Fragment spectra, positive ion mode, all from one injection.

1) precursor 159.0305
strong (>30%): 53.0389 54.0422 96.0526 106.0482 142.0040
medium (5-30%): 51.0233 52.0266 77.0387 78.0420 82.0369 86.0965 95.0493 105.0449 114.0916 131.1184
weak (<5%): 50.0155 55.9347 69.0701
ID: Composition C6H8NO2S+; not identified further. What was isolated is the M+1 isotope of that ion. Elutes at 8.9 min. Collision energy 57.

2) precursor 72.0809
strong (>30%): 55.0545 [C4H7+ loss of NH3] 57.0576 72.0809 [C4H10N+ precursor]
medium (5-30%): 53.0390 56.0498 [C3H6N+ loss of CH4]
ID: C4H10N+; most likely C4H9N as [M+H]+. No structure assigned. Estimated probability 0.91. Elutes at 8.8 min. Collision energy 57.
Ranked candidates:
Pyrrolidine, C1CCNC1 as [M+H]+: 0.42
1-amino-2-methylpropan-2-ol, CC(C)(O)CN as [M+H-H2O]+: 0.05
none of these: 0.53

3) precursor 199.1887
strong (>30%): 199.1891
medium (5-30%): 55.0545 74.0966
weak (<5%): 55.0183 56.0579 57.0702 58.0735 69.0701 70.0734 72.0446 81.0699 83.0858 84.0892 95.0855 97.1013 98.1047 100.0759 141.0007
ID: [M+H]+ of C12H23NO; best candidate, uncertain: Azacyclotridecan-2-one, O=C1CCCCCCCCCCCN1. What was isolated is the M+1 isotope of that ion. Estimated probability 0.57. Elutes at 9.1 min. Collision energy 57.

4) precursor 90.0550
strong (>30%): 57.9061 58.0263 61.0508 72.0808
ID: Composition C3H8NO2+; not identified further. This scan alone may not settle the call. Some main peaks are unassigned, so the spectrum may be mixed. Elutes at 8.9 min. Collision energy 57.

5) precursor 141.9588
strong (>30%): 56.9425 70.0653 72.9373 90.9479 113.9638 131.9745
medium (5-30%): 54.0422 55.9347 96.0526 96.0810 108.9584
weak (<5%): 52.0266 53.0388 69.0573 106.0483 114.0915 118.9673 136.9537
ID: Likely inorganic or metal-containing ion. Estimated probability 0.80. Elutes at 8.8 min. Collision energy 57.

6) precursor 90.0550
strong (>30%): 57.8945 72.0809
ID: Best ion formula, uncertain: C3H8NO2+. This scan alone may not settle the call. Some main peaks are unassigned, so the spectrum may be mixed. Elutes at 9.0 min. Collision energy 57.

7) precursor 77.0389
strong (>30%): 51.0233 [C4H3+ loss of C2H2] 77.0387 [C6H5+ precursor]
medium (5-30%): 50.0155 [C4H2+•] 53.0389
weak (<5%): 53.0025 55.0182 67.0544
ID: Composition C6H5+; not identified further. Possibly formed in the source. Estimated probability 0.91. Elutes at 9.2 min. Collision energy 57.

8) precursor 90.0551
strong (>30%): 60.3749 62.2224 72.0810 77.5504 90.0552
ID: Best ion formula, uncertain: C3H8NO2+. This scan alone may not settle the call. Some main peaks are unassigned, so the spectrum may be mixed. Elutes at 9.1 min. Collision energy 57.

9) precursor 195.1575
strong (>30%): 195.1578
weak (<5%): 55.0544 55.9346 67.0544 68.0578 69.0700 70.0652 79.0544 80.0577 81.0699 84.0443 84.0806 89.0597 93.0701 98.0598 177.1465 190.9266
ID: C12H20NO+; most likely C12H19NO as [M+H]+. No structure assigned. What was isolated is the M+1 isotope of that ion. Estimated probability 0.80. Elutes at 9.1 min. Collision energy 57.

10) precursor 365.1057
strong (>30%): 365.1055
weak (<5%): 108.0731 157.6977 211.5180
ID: Best ion formula, uncertain: C12H22NaO11+. This scan alone may not settle the call. Elutes at 8.9 min. Collision energy 57.

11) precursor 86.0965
strong (>30%): 86.0965 [C5H12N+ precursor]
medium (5-30%): 53.0025 57.0575 69.0336 69.0700 [C5H9+ loss of NH3]
weak (<5%): 56.0498 [C3H6N+ loss of C2H6] 58.0653 [C3H8N+ loss of C2H4] 77.9950
ID: C5H12N+; most likely C5H11N as [M+H]+. No structure assigned. Estimated probability 0.80. Elutes at 9.0 min. Collision energy 57.
Ranked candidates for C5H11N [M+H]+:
pentan-2-imine, CCCC(C)=N: 0.07
Piperidine, C1CCNCC1: 0.07
none of these: 0.86

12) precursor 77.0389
strong (>30%): 51.0233 [C4H3+ loss of C2H2] 77.0387 [C6H5+ precursor]
medium (5-30%): 50.0154 [C4H2+•] 53.0389
weak (<5%): 53.0025 65.0025 67.0543
ID: Composition C6H5+; not identified further. Possibly formed in the source. Estimated probability 0.91. Elutes at 9.1 min. Collision energy 57.

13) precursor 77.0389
strong (>30%): 51.0232 [C4H3+ loss of C2H2] 77.0387 [C6H5+ precursor]
medium (5-30%): 50.0154 [C4H2+•] 53.0389
weak (<5%): 53.0025 55.0182
ID: Composition C6H5+; not identified further. Possibly formed in the source. Estimated probability 0.91. Elutes at 8.9 min. Collision energy 57.

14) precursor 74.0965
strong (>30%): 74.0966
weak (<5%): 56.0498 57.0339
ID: Composition C4H12N+; not identified further. Elutes at 9.2 min. Collision energy 57.

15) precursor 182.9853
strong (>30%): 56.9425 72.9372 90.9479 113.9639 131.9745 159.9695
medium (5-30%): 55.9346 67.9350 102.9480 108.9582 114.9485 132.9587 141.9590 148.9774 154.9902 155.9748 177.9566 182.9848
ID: Likely inorganic or metal-containing ion. Estimated probability 0.80. Elutes at 8.9 min. Collision energy 57.

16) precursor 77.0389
strong (>30%): 50.0154 [C4H2+•] 51.0233 [C4H3+ loss of C2H2] 77.0387 [C6H5+ precursor]
medium (5-30%): 53.0389
weak (<5%): 53.0025 55.0182 67.0544
ID: Composition C6H5+; not identified further. Possibly formed in the source. Estimated probability 0.91. Elutes at 9.0 min. Collision energy 57.

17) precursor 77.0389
strong (>30%): 51.0233 [C4H3+ loss of C2H2] 77.0387 [C6H5+ precursor]
medium (5-30%): 50.0154 [C4H2+•] 53.0389
weak (<5%): 53.0024 55.0182 67.0544
ID: Composition C6H5+; not identified further. Possibly formed in the source. Estimated probability 0.91. Elutes at 9.1 min. Collision energy 57.

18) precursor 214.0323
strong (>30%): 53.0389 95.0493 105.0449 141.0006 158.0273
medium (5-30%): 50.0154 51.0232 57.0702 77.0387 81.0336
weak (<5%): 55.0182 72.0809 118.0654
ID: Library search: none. Formula: undetermined. The spectrum may be mixed. Elutes at 9.1 min. Collision energy 57.

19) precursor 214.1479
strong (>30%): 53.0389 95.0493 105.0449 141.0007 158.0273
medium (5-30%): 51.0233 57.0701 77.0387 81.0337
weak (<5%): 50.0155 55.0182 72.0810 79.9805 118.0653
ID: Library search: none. Formula: undetermined. The spectrum may be mixed. Elutes at 9.2 min. Collision energy 57.

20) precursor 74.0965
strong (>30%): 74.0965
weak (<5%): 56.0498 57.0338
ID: Composition C4H12N+; not identified further. Elutes at 9.0 min. Collision energy 57.

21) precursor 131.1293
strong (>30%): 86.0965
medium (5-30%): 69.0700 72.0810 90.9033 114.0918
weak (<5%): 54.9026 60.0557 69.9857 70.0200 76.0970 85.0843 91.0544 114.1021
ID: C5H15N4+; most likely C5H14N4 as [M+H]+. No structure assigned. The spectrum may be mixed. Elutes at 8.8 min. Collision energy 57.

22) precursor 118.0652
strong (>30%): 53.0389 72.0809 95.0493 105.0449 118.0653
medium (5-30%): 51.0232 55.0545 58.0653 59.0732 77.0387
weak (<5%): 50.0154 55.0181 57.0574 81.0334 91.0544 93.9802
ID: Composition C8H8N+; not identified further. Elutes at 8.9 min. Collision energy 57.

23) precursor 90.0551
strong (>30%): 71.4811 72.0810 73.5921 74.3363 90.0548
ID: Best ion formula, uncertain: C3H8NO2+. This scan alone may not settle the call. Some main peaks are unassigned, so the spectrum may be mixed. Elutes at 8.9 min. Collision energy 57.

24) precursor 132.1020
strong (>30%): 86.0965 [C5H12N+ loss of CH2O2]
medium (5-30%): 90.9032
weak (<5%): 55.8279 73.0228 89.2121 117.2582
ID: C6H14NO2+; most likely C6H13NO2 as [M+H]+. No structure assigned. Estimated probability 0.80. Elutes at 8.9 min. Collision energy 57.
Ranked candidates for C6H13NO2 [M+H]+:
Leucine, CC(C)CC(N)C(=O)O: 0.27
Isoleucine, CCC(C)C(N)C(=O)O: 0.07
none of these: 0.66

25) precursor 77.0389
strong (>30%): 51.0232 [C4H3+ loss of C2H2] 77.0387 [C6H5+ precursor]
medium (5-30%): 50.0154 [C4H2+•] 53.0389
weak (<5%): 53.0025 55.0181 67.0545
ID: Composition C6H5+; not identified further. Possibly formed in the source. Estimated probability 0.91. Elutes at 8.8 min. Collision energy 57.

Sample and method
Study organism: Eggerthella lenta
Instrument: Thermo Q Exactive HF hybrid Orbitrap
This injection: sample: R_c_TP3i_2; strain: c; chromatography: HILIC; ACQUITY UPLC BEH Amide (150 x 2.1mm,1.7um); time: 44; arg group: R; time point: TP3
Study: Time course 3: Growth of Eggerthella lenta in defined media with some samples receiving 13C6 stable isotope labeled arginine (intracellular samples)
